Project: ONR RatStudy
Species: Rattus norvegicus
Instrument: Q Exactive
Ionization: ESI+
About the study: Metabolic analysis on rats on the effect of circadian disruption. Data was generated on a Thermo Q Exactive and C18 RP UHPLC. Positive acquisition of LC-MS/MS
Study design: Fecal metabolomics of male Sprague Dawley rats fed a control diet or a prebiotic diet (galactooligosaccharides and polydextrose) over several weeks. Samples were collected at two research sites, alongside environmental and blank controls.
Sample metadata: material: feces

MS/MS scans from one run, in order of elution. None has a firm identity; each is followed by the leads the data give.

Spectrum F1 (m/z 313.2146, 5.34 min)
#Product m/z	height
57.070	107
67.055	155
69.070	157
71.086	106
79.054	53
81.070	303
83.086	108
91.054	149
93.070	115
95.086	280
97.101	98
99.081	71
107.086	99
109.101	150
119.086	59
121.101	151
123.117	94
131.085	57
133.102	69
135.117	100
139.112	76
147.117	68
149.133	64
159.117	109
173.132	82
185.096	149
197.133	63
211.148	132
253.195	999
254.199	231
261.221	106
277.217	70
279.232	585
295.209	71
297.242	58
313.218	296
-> Best ion formula, uncertain: C21H29O2+. A better scan would help confirm this. (p = 0.73).
Peaks: 313.218 C21H29O2+ (precursor) | 253.195 C19H25+ (C2H4O2 lost) | 211.148 C16H19+ (C5H10O2 lost) | 197.133 C15H17+ (C6H12O2 lost) | 185.096 C13H13O+ (C8H16O lost) | 173.132 C13H17+ (C8H12O2 lost) | 159.117 C12H15+ (C9H14O2 lost) | 149.133 C11H17+ (C10H12O2 lost) | 147.117 C11H15+ (C10H14O2 lost) | 139.112 C9H15O+ (C12H14O lost) | 135.117 C10H15+ (C11H14O2 lost) | 133.102 C10H13+ (C11H16O2 lost) | 131.085 C10H11+ (C11H18O2 lost) | 123.117 C9H15+ (C12H14O2 lost) | 121.101 C9H13+ (C12H16O2 lost) | 119.086 C9H11+ (C12H18O2 lost) | 109.101 C8H13+ | 107.086 C8H11+ | 99.081 C6H11O+ | 97.101 C7H13+ | 95.086 C7H11+ | 93.070 C7H9+ | 91.054 C7H7+ | 83.086 C6H11+ | 81.070 C6H9+ | 79.054 C6H7+ | 71.086 C5H11+ | 69.070 C5H9+ | 67.055 C5H7+ | 57.070 C4H9+

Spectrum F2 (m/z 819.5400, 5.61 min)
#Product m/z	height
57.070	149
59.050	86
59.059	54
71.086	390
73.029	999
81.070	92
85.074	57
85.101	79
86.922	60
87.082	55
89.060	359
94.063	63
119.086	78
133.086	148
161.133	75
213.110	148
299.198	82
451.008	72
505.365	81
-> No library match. No formula scored well. Small ions: 161.133 C12H17+, 119.086 C9H11+, 89.060 C4H9O2+, 85.101 C6H13+, 81.070 C6H9+, 73.029 C3H5O2+, 71.086 C5H11+, 59.050 C3H7O+, 57.070 C4H9+. Possible markers: 89.060 (polyethylene glycol unit).

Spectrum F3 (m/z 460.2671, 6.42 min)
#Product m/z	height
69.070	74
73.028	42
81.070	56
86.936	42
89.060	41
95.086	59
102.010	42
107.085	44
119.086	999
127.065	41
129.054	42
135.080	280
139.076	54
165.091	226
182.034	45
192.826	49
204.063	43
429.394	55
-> Best ion formula, uncertain: C26H38NO6+. (p = 0.81).
Peaks: 165.091 C10H13O2+ | 139.076 C8H11O2+ | 135.080 C9H11O+ | 129.054 C6H9O3+ | 119.086 C9H11+ | 107.085 C8H11+ | 95.086 C7H11+ | 81.070 C6H9+ | 73.028 C3H5O2+ | 69.070 C5H9+

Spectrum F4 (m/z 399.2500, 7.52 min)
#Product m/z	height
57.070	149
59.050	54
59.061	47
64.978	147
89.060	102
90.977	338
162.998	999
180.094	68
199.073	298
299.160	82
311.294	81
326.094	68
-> Best ion formula, uncertain: C18H40O7P+. Some main peaks are unassigned, so the spectrum may be mixed.

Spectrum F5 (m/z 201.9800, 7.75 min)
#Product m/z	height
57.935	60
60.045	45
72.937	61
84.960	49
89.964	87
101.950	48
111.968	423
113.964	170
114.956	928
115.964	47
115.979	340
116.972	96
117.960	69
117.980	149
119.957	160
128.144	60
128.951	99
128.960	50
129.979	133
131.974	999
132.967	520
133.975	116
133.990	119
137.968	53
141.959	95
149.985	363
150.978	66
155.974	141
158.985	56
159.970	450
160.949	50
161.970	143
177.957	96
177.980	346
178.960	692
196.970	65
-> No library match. No formula scored well. Precursor loses C2H2O to 159.970, CH2O2 to 155.974, C3H2O3 to 115.979.
